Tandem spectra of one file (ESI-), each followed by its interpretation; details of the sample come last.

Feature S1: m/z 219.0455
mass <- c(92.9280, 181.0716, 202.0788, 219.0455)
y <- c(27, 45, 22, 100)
Ion formula C6H14ClO6-; adduct and structure open. What was isolated is the M+2 isotope of that ion.

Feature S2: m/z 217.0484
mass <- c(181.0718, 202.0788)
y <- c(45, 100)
Ion formula C6H14ClO6-; adduct and structure open.

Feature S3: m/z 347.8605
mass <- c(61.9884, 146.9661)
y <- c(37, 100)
Likely inorganic or metal-containing ion. This scan alone may not settle the call. Estimated probability 0.78.

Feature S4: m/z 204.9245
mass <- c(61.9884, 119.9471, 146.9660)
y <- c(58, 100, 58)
Likely inorganic or metal-containing ion. Estimated probability 0.80.

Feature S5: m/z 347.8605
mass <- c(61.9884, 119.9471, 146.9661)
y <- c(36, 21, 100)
Likely inorganic or metal-containing ion. Estimated probability 0.80.

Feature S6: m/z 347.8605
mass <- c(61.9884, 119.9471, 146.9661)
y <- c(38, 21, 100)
Likely inorganic or metal-containing ion. Estimated probability 0.80.

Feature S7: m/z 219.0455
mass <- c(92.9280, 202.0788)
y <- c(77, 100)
Ion formula C6H14ClO6-; adduct and structure open. What was isolated is the M+2 isotope of that ion.

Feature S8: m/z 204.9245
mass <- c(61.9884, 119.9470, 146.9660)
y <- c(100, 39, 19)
Likely inorganic or metal-containing ion. Estimated probability 0.80.

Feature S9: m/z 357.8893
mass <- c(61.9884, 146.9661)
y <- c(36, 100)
Likely inorganic or metal-containing ion. Estimated probability 0.80.

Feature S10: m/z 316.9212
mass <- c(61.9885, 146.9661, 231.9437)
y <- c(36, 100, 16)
Likely inorganic or metal-containing ion. This scan alone may not settle the call. Estimated probability 0.78.

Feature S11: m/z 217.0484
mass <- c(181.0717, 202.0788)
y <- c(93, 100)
Ion formula C6H14ClO6-; adduct and structure open.

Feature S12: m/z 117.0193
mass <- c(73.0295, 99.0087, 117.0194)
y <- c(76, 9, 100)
Likely Succinic acid, O=C(O)CCC(=O)O (C4H6O4, [M-H]-). Estimated probability 0.72.
Candidates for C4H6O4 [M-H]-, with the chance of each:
Succinic acid, O=C(O)CCC(=O)O, p=0.72
not listed, p=0.28
Peak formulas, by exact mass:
73.0295: C3H5O2- (loss of CO2)
99.0087: C4H3O3- (loss of H2O)
117.0194: C4H5O4- precursor

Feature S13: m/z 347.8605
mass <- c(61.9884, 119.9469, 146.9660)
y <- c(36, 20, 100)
Likely inorganic or metal-containing ion. Estimated probability 0.80.

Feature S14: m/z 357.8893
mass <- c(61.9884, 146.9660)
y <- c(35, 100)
Likely inorganic or metal-containing ion. Estimated probability 0.80.

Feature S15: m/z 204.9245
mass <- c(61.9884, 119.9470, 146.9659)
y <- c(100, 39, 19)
Likely inorganic or metal-containing ion. Estimated probability 0.80.

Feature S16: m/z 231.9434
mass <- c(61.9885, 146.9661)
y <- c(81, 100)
Likely salt cluster ion: N3O9Na2-. Estimated probability 0.97.

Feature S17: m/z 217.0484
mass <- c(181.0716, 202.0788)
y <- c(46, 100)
Ion formula C6H14ClO6-; adduct and structure open.

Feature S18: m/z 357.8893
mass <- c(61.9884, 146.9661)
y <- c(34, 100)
Likely inorganic or metal-containing ion. Estimated probability 0.80.

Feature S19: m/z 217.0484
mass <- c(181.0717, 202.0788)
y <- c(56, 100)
Ion formula C6H14ClO6-; adduct and structure open.

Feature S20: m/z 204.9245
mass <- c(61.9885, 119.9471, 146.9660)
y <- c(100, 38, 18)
Likely inorganic or metal-containing ion. Estimated probability 0.80.

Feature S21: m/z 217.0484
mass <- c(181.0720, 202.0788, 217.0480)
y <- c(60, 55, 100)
Likely Mannitol, OCC(O)C(O)C(O)C(O)CO or a close isomer (C6H14O6, [M+Cl]-). Estimated probability 0.73.
Candidates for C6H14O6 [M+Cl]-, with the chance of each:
Mannitol, OCC(O)C(O)C(O)C(O)CO, p=0.73
2-(hydroxymethyl)pentane-1,2,3,4,5-pentol, OCC(O)C(O)C(O)(CO)CO, p=0.06
3-(hydroxymethyl)pentane-1,2,3,4,5-pentol, OCC(O)C(O)(CO)C(O)CO, p=0.05
1-(2,3-dihydroxypropoxy)propane-1,2,3-triol, OCC(O)COC(O)C(O)CO, p=0.03
not listed, p=0.13
Peak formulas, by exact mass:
181.0720: C6H13O6- (loss of HCl)
217.0480: C6H14ClO6- precursor

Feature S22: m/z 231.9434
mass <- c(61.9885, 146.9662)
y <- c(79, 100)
Likely salt cluster ion: N3O9Na2-. Estimated probability 0.97.
